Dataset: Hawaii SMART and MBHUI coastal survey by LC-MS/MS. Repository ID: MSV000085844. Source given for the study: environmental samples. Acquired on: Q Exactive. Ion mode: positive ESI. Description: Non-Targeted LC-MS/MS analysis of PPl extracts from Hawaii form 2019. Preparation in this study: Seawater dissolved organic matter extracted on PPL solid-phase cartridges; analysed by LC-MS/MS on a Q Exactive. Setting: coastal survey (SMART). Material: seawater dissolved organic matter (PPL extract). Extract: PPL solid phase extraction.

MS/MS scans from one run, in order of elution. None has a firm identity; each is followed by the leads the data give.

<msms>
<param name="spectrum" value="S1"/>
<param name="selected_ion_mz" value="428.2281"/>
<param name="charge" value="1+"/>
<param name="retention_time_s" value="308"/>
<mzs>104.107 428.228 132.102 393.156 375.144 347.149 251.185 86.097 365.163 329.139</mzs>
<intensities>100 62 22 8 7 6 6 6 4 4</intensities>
<assignment>"" "precursor" "" "" "" "C19H23O6+" "C12H27O5+" "" "" ""</assignment>
</msms>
Ion formula probably C21H34NO8+. The call may need more than this one scan. (p = 0.74)

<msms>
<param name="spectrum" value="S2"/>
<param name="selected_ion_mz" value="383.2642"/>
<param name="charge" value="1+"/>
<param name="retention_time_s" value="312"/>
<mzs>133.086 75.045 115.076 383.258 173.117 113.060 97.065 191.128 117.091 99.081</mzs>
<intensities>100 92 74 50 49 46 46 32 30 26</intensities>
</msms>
Ranked ion formulas (unconfirmed): C18H39O8+ 0.78. If right, neutral C18H38O8, [M+H]+. Under C18H39O8+: fragment formulas: 191.128 C9H19O4+, 173.117 C9H17O3+, 133.086 C6H13O3+, 117.091 C6H13O2+, 115.076 C6H11O2+, 113.060 C6H9O2+, 99.081 C6H11O+, 97.065 C6H9O+, 75.045 C3H7O2+.

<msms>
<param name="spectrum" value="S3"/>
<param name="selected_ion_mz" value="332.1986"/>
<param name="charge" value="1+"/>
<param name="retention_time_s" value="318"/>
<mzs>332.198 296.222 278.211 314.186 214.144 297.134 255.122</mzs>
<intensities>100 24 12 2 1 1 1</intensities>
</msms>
Mass differences fit HCl to 296.222. Ranked ion formulas (unconfirmed): C17H31ClNO3+ 0.17.
